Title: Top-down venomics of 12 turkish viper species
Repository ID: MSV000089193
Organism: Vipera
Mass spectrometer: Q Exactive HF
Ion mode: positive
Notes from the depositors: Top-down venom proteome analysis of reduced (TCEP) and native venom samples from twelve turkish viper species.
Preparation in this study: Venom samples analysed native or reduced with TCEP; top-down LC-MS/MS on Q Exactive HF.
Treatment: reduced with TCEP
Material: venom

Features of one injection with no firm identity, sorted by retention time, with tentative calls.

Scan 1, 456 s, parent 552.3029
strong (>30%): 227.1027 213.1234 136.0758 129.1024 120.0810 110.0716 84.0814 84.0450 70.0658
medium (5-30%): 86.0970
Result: Best ion formula, uncertain: C26H42N5O8+. A better scan would help confirm this.
Assigned peaks: 70.0658 C4H8N+ | 84.0450 C4H6NO+ | 84.0814 C5H10N+ | 86.0970 C5H12N+ | 110.0716 C5H8N3+ | 120.0810 C8H10N+ | 136.0758 C8H10NO+ | 213.1234 C10H17N2O3+ | 227.1027 C10H15N2O4+

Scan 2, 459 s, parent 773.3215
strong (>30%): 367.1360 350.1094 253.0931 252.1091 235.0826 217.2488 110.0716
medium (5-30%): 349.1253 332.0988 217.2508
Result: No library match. Formula: undetermined. Low-mass fragments fit 110.0716 C5H8N3+.

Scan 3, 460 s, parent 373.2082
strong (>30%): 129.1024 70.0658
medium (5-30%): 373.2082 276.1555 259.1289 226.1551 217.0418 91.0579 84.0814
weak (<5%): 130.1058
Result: [M+H]+ of C16H28N4O6; a weak lead is Pro-Lys-Glu, NCCCCC(NC(=O)C1CCCN1)C(=O)NC(CCC(=O)O)C(=O)O or something close to it.
Ranked candidates for C16H28N4O6 [M+H]+: Pro-Lys-Glu, NCCCCC(NC(=O)C1CCCN1)C(=O)NC(CCC(=O)O)C(=O)O 19% | not listed 81%
Assigned peaks: 70.0658 C4H8N+ | 84.0814 C5H10N+ | 226.1551 C11H20N3O2+ | 259.1289 C11H19N2O5+ | 276.1555 C11H22N3O5+ | 373.2082 C16H29N4O6+ precursor

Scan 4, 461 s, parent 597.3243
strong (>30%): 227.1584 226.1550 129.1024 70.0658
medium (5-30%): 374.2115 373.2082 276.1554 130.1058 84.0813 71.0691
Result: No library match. Formula: undetermined. Low-mass fragments fit 84.0813 C5H10N+, 70.0658 C4H8N+.

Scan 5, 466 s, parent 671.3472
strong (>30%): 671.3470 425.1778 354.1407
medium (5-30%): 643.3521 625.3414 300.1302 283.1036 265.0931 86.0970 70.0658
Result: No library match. Formula: undetermined. Low-mass fragments fit 86.0970 C5H12N+, 70.0658 C4H8N+.

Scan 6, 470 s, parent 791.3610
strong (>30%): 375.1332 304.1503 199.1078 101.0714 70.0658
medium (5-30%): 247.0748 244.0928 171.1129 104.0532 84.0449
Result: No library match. Formula: undetermined. Low-mass fragments fit 171.1129 C8H15N2O2+, 101.0714 C4H9N2O+, 84.0449 C4H6NO+, 70.0658 C4H8N+.

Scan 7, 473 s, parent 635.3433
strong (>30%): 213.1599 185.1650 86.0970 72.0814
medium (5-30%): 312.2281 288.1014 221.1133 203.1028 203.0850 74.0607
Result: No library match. Formula candidates: C35H47N4O7+ (88% of fragment height). Low-mass fragments fit 86.0970 C5H12N+, 74.0607 C3H8NO+, 72.0814 C4H10N+.

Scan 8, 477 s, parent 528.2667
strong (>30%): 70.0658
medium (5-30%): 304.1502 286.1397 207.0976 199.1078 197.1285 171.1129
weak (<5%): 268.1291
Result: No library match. Formula: undetermined. Low-mass fragments fit 171.1129 C8H15N2O2+, 70.0658 C4H8N+.

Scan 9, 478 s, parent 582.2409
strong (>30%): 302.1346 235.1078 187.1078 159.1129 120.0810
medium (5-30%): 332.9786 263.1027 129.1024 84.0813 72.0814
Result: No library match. Formula: undetermined. Low-mass fragments fit 159.1129 C7H15N2O2+, 120.0810 C8H10N+, 84.0813 C5H10N+, 72.0814 C4H10N+.

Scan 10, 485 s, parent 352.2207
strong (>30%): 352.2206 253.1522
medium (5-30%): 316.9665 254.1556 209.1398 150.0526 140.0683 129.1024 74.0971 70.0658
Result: [M+Na]+ of C16H31N3O4; a weak lead is Val-Val-Ile, CCC(C)C(NC(=O)C(NC(=O)C(N)C(C)C)C(C)C)C(=O)O or something close to it. Another ion of the same compound would help confirm this.
Assigned peaks: 70.0658 C4H8N+ | 74.0971 C4H12N+ | 140.0683 C5H11NNaO2+ | 150.0526 C6H9NNaO2+ | 253.1522 C11H22N2NaO3+ | 352.2206 C16H31N3NaO4+ precursor

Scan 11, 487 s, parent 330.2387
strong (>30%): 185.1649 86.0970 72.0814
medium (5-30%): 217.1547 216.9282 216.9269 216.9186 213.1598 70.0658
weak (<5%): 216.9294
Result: Likely formula C16H31N3O4 ([M+H]+, ion C16H32N3O4+).
Ranked candidates for C16H31N3O4 [M+H]+: Leu-Val-Val, CC(C)CC(N)C(=O)NC(C(=O)NC(C(=O)O)C(C)C)C(C)C 11% | Ile-Val-Val, CCC(C)C(N)C(=O)NC(C(=O)NC(C(=O)O)C(C)C)C(C)C 5% | Val-Ile-Val, CCC(C)C(NC(=O)C(N)C(C)C)C(=O)NC(C(=O)O)C(C)C 5% | Val-Leu-Val, CC(C)CC(NC(=O)C(N)C(C)C)C(=O)NC(C(=O)O)C(C)C 3% | not listed 76%
Assigned peaks: 70.0658 C4H8N+ | 72.0814 C4H10N+ | 86.0970 C5H12N+ | 185.1649 C10H21N2O+ | 213.1598 C11H21N2O2+ | 217.1547 C10H21N2O3+

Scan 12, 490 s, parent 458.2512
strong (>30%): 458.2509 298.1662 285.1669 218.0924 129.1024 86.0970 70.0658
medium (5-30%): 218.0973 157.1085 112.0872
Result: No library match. Formula: undetermined. Low-mass fragments fit 157.1085 C6H13N4O+, 112.0872 C5H10N3+, 86.0970 C5H12N+, 70.0658 C4H8N+.

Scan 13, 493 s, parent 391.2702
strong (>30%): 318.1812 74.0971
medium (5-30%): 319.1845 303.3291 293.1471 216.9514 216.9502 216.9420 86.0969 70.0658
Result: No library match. Formula candidates: C21H35N4O3+ (50% of fragment height). Low-mass fragments fit 86.0969 C5H12N+, 74.0971 C4H12N+, 70.0658 C4H8N+.

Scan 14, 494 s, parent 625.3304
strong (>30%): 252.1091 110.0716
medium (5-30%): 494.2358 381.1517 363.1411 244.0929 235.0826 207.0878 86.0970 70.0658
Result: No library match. Formula: undetermined. Low-mass fragments fit 110.0716 C5H8N3+, 86.0970 C5H12N+, 70.0658 C4H8N+.

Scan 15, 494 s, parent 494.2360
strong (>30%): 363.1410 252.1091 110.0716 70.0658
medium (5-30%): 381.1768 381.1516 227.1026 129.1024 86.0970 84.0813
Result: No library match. Formula: undetermined. Low-mass fragments fit 110.0716 C5H8N3+, 86.0970 C5H12N+, 84.0813 C5H10N+, 70.0658 C4H8N+.

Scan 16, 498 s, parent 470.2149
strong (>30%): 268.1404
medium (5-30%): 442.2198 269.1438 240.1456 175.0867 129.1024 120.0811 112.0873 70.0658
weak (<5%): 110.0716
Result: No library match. Formula: undetermined. Low-mass fragments fit 120.0811 C8H10N+, 112.0873 C5H10N3+, 70.0658 C4H8N+.

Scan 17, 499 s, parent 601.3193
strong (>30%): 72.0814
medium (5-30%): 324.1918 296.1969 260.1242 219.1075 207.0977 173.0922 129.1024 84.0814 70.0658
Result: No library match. Formula: undetermined. Low-mass fragments fit 173.0922 C7H13N2O3+, 84.0814 C5H10N+, 72.0814 C4H10N+, 70.0658 C4H8N+.

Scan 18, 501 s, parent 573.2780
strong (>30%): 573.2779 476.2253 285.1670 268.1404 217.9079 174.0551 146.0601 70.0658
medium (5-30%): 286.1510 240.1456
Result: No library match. Formula: undetermined. Low-mass fragments fit 146.0601 C9H8NO+, 70.0658 C4H8N+.

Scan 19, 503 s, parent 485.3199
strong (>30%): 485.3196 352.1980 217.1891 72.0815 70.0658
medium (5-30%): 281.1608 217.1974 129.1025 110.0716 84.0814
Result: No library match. Formula: undetermined. Low-mass fragments fit 110.0716 C5H8N3+, 84.0814 C5H10N+, 72.0815 C4H10N+, 70.0658 C4H8N+.

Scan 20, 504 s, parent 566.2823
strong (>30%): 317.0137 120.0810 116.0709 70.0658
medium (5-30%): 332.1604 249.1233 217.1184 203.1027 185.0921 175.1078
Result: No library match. Formula: undetermined. Low-mass fragments fit 120.0810 C8H10N+, 116.0709 C5H10NO2+, 70.0658 C4H8N+.

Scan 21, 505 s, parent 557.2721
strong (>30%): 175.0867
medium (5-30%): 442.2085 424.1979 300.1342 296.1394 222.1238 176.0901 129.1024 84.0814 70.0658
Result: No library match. Formula: undetermined. Low-mass fragments fit 84.0814 C5H10N+, 70.0658 C4H8N+.

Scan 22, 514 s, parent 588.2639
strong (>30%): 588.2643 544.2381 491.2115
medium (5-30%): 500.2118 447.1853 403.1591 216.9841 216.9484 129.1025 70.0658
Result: Best ion formula, uncertain: C26H39N5NaO9+.
Assigned peaks: 70.0658 C4H8N+ | 216.9841 C4HN4O7+ | 403.1591 C17H24N4NaO6+ | 447.1853 C19H28N4NaO7+ | 491.2115 C21H32N4NaO8+ | 500.2118 C22H31N5NaO7+ | 544.2381 C24H35N5NaO8+ | 588.2643 C26H39N5NaO9+ precursor

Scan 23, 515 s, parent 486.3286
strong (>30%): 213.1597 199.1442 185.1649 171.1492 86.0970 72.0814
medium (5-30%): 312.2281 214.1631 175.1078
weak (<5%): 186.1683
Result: Best ion formula, uncertain: C23H44N5O6+.
Ranked candidates for C23H43N5O6 [M+H]+: CCC(C)C(N)C(=O)NC(C(=O)NC(C)C(=O)NC(C)C(=O)NC(C(=O)O)C(C)CC)C(C)C (in silico) 10% | CCC(C)C(NC(=O)C(C)NC(=O)C(NC(=O)C(N)C(C)C)C(C)CC)C(=O)NC(C)C(=O)O 4% | not listed 86%
Assigned peaks: 72.0814 C4H10N+ | 86.0970 C5H12N+ | 171.1492 C9H19N2O+ | 175.1078 C7H15N2O3+ | 185.1649 C10H21N2O+ | 199.1442 C10H19N2O2+ | 213.1597 C11H21N2O2+

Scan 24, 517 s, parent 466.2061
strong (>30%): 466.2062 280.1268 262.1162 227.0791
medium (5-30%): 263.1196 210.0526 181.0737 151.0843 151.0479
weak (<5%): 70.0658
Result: [M+Na]+ of C22H29N5O5; probably NCCCCC(NC(=O)C1CCC(=O)N1)C(=O)NC(Cc1c[nH]c2ccccc12)C(=O)O or a near isomer. Class: Carboxylic acids and derivatives.
Ranked candidates for C22H29N5O5 [M+Na]+: NCCCCC(NC(=O)C1CCC(=O)N1)C(=O)NC(Cc1c[nH]c2ccccc12)C(=O)O 74% | not listed 26%
Assigned peaks: 70.0658 C4H8N+ | 151.0479 C5H8N2NaO2+ | 151.0843 C6H12N2NaO+ | 181.0737 C10H10N2Na+ | 210.0526 C11H9NNaO2+ | 227.0791 C11H12N2NaO2+ | 280.1268 C11H19N3NaO4+ | 466.2062 C22H29N5NaO5+ precursor

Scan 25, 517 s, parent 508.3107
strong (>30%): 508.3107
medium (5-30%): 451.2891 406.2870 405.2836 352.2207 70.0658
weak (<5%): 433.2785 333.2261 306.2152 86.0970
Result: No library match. Formula: undetermined. Low-mass fragments fit 86.0970 C5H12N+, 70.0658 C4H8N+.

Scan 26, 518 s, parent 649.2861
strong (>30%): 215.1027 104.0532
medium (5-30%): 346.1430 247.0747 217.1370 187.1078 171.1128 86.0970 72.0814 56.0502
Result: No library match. Formula: undetermined. Low-mass fragments fit 171.1128 C8H15N2O2+, 86.0970 C5H12N+, 72.0814 C4H10N+.

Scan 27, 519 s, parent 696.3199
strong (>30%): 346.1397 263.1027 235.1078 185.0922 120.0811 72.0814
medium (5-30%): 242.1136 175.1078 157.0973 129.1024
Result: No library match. Formula: undetermined. Low-mass fragments fit 157.0973 C7H13N2O2+, 120.0811 C8H10N+, 72.0814 C4H10N+.

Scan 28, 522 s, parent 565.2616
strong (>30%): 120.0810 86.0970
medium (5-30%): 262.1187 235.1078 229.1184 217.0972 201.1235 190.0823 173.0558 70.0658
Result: Best ion formula, uncertain: C25H37N6O9+.
Assigned peaks: 70.0658 C4H8N+ | 86.0970 C5H12N+ | 120.0810 C8H10N+ | 173.0558 C6H9N2O4+ | 190.0823 C6H12N3O4+ | 201.1235 C9H17N2O3+ | 217.0972 C12H13N2O2+ | 229.1184 C10H17N2O4+ | 235.1078 C12H15N2O3+ | 262.1187 C13H16N3O3+

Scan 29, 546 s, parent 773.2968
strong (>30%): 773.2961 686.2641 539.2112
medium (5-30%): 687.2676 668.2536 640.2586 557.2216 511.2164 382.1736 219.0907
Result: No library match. Formula: undetermined.

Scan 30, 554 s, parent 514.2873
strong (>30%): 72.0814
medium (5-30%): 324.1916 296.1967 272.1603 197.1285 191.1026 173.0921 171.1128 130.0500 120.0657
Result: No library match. Formula: undetermined. Low-mass fragments fit 173.0921 C7H13N2O3+, 171.1128 C8H15N2O2+, 130.0500 C5H8NO3+, 120.0657 C4H10NO3+, 72.0814 C4H10N+.
